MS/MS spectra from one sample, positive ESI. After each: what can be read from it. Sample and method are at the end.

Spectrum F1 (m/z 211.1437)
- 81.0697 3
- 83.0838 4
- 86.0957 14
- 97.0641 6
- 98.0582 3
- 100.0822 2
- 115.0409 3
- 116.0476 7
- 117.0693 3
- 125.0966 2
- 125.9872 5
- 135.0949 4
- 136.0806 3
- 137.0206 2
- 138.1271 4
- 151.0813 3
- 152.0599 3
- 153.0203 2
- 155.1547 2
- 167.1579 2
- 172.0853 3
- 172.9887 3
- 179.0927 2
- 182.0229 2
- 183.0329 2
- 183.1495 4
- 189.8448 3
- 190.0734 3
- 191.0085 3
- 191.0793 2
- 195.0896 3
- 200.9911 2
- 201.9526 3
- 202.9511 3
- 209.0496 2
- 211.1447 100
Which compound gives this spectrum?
Ion formula C11H19N2O2+; adduct and structure open. This scan alone may not settle the call. Elutes at 227 s.

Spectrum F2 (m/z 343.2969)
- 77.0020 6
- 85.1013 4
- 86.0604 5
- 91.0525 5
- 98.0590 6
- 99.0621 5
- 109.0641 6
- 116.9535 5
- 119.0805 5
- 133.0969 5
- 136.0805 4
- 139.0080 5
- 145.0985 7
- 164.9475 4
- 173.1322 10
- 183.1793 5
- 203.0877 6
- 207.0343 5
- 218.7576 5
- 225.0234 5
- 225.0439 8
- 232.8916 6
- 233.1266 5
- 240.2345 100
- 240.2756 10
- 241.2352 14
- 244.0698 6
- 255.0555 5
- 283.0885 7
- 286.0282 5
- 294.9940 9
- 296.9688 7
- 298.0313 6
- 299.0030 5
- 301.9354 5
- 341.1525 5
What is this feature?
Ion formula probably C19H39N2O3+. Elutes at 216 s.

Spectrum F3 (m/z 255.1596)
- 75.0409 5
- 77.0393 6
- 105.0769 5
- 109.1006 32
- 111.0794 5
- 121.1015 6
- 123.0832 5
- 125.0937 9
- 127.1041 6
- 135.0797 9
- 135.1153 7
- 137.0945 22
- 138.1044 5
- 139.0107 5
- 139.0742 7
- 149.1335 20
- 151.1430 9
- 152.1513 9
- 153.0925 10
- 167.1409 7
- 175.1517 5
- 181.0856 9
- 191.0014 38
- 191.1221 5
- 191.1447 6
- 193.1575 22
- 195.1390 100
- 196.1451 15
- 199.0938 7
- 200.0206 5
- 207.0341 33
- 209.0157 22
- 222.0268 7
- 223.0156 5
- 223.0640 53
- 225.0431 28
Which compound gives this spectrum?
Ion formula probably C14H23O4+. Elutes at 213 s.

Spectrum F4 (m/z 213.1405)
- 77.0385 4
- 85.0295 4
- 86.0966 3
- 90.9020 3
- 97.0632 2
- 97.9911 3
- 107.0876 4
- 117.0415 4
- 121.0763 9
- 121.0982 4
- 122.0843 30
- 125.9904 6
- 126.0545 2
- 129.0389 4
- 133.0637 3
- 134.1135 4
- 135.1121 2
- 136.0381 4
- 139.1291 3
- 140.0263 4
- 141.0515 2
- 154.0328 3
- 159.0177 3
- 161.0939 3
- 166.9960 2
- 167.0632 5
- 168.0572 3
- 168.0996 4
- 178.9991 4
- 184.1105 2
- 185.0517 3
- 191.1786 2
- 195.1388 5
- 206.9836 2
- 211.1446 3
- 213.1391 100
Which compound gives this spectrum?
By mass alone: 121.0763 C7H9N2+, 86.0966 C5H12N+. Elutes at 223 s.

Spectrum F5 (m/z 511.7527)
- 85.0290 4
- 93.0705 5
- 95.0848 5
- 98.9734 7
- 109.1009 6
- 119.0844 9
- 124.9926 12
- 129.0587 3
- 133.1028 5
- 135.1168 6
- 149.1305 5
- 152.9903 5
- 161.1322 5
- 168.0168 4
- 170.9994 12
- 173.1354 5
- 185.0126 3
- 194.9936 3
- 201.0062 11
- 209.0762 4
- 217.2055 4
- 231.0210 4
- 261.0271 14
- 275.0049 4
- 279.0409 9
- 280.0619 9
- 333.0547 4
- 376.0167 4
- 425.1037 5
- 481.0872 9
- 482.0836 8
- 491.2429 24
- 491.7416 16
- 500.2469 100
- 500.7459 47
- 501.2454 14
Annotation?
By mass alone: 135.1168 C10H15+, 109.1009 C8H13+. Elutes at 220 s.

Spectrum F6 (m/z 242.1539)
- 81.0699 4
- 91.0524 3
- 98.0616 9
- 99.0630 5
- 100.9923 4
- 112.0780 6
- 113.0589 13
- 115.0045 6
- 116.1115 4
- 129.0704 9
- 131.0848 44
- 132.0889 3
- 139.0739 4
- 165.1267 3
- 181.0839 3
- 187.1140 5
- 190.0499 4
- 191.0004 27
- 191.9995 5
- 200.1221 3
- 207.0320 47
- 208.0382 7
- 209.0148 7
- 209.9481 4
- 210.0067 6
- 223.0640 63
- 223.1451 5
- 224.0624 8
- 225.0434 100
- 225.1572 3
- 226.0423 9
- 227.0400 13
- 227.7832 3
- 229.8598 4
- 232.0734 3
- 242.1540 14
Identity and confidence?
Ion formula C16H20NO+; adduct and structure open. This scan alone may not settle the call. Some main peaks are unassigned, so the spectrum may be mixed. Elutes at 218 s.

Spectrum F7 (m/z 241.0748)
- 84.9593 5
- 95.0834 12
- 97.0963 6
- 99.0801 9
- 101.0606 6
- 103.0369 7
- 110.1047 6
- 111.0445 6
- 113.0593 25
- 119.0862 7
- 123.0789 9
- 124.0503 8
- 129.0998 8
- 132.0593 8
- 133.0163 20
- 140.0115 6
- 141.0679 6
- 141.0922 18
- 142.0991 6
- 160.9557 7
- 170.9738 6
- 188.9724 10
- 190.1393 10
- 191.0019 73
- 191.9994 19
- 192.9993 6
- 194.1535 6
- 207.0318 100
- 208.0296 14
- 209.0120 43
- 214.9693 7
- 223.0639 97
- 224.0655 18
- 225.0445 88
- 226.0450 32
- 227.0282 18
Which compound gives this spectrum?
Reads as siloxane background ion. Confidence 0.95. Elutes at 216 s.

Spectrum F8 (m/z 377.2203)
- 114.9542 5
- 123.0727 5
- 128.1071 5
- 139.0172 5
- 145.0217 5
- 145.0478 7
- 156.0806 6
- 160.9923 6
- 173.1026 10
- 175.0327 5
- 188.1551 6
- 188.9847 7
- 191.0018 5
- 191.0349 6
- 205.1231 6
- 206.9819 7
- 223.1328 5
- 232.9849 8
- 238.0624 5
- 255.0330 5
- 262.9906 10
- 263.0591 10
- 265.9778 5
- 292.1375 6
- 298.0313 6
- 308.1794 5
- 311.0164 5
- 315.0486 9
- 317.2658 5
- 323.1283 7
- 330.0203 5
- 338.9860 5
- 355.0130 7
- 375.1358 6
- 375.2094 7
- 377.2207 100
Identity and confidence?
Ion formula probably C22H30N2NaO2+. Another ion of the same compound would help confirm this. Elutes at 221 s.

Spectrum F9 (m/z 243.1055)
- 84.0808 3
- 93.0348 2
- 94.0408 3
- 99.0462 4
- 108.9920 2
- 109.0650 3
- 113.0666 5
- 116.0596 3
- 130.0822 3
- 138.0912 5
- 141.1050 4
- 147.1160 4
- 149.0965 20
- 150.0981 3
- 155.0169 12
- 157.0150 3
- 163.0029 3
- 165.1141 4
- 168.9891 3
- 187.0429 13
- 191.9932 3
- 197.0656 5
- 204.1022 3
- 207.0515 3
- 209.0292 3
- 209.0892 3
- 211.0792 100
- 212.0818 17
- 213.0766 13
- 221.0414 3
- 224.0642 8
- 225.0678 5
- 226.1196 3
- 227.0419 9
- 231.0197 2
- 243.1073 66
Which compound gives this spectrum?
Precursor loses CH4O to 211.0792, C4H8 to 187.0429. Elutes at 223 s.

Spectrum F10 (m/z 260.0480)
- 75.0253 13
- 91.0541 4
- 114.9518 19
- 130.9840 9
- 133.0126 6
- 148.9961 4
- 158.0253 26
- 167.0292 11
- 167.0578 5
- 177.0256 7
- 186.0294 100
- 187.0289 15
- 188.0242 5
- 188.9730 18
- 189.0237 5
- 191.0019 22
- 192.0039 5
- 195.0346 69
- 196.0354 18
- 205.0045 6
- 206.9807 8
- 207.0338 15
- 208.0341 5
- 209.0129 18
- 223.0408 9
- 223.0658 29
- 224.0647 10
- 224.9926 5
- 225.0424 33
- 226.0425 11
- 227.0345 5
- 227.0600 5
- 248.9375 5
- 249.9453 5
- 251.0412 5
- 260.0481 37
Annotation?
Reads as metal adduct ion. Confidence 0.54. Elutes at 213 s.

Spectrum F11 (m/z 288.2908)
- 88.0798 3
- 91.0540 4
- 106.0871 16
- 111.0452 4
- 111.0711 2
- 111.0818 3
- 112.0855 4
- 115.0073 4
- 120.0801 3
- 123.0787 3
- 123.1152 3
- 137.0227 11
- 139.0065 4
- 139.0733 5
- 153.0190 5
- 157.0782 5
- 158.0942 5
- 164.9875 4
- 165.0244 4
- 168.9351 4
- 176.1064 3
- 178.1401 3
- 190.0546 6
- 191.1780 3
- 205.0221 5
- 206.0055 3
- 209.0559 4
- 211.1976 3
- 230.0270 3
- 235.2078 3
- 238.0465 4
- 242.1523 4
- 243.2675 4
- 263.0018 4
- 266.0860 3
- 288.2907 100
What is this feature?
Ion formula probably C17H38NO2+. Elutes at 228 s.

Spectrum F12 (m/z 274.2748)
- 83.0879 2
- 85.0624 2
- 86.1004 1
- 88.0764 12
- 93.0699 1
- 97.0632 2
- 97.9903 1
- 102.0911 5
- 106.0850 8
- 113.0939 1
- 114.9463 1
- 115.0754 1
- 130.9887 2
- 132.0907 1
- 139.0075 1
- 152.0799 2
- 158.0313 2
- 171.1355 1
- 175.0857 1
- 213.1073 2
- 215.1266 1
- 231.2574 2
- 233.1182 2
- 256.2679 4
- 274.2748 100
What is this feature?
Ion formula C16H36NO2+; adduct and structure open. Elutes at 219 s.

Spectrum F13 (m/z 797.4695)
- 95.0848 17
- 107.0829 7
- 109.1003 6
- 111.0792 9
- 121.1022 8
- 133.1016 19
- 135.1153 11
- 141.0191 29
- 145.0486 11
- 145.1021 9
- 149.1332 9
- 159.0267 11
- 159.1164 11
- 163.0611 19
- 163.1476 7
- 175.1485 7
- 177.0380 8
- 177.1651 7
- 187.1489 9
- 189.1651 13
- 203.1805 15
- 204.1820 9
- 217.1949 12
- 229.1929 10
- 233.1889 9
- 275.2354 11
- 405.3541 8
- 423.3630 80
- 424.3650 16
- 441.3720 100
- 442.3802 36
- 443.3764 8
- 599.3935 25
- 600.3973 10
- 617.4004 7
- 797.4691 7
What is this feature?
Ion formula probably C42H69O14+. This scan alone may not settle the call. Confidence 0.88. Elutes at 226 s.
Peaks: m/z 95.0848 C7H11+ | m/z 121.1022 C9H13+ | m/z 133.1016 C10H13+ | m/z 141.0191 C6H5O4+ | m/z 145.1021 C11H13+ | m/z 149.1332 C11H17+ | m/z 159.1164 C12H15+ | m/z 163.0611 C6H11O5+ | m/z 163.1476 C12H19+ | m/z 175.1485 C13H19+ | m/z 177.1651 C13H21+ | m/z 187.1489 C14H19+ | m/z 189.1651 C14H21+ | m/z 203.1805 C15H23+ | m/z 217.1949 C16H25+ | m/z 405.3541 C30H45+ | m/z 423.3630 C30H47O+ | m/z 441.3720 C30H49O2+ | m/z 442.3802 C30H50O2+• | m/z 599.3935 C36H55O7+ | m/z 797.4691 precursor
Ranked candidates for C42H68O14 [M+H]+: Soyasaponin III, CC1(C)CC(O)C2(C)CCC3(C)C(=CCC4C5(C)CCC(OC6OC(C(=O)O)C(O)C(O)C6OC6OC(CO)C(O)C(O)C6O)C(C)(CO)C5CCC43C)C2C1: 0.15 | not listed: 0.85

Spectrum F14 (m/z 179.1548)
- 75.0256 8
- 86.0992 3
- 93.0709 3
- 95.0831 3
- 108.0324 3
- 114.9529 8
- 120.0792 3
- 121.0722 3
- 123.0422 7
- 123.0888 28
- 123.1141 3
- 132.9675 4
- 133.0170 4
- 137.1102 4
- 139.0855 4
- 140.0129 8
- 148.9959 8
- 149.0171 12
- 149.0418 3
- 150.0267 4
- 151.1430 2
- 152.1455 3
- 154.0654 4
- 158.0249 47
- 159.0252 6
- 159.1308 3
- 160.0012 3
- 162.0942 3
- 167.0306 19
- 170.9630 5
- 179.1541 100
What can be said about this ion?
Ion formula C11H19N2+; adduct and structure open. This scan alone may not settle the call. Some main peaks are unassigned, so the spectrum may be mixed. Elutes at 227 s.

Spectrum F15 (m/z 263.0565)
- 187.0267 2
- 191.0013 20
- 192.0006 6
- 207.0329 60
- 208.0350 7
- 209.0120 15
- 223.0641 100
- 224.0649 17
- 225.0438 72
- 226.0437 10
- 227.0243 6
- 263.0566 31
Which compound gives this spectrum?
Reads as siloxane background ion. Confidence 0.95. Elutes at 217 s.

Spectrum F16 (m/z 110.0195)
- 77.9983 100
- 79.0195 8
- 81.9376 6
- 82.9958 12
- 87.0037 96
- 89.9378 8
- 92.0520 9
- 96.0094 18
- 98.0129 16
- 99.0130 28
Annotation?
Probably not a sample metabolite as such: magnesium adduct ion, MgC2H7O2Na+. Confidence 0.81. Elutes at 228 s.

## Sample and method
Species: Eggerthella lenta
Mass spectrometer: maXis
Preparation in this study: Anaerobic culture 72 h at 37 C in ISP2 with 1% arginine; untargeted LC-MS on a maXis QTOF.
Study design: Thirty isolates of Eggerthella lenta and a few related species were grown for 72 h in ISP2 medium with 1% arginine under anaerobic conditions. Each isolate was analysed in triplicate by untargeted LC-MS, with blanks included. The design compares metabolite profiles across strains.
Sample metadata: strain: AN51LG; medium: ISP2 with 1% arginine; time: 72 h; method: maXis; setting: anaerobic, 37 C
Dataset: UCSF E lenta cultures of 30 isolates
Repository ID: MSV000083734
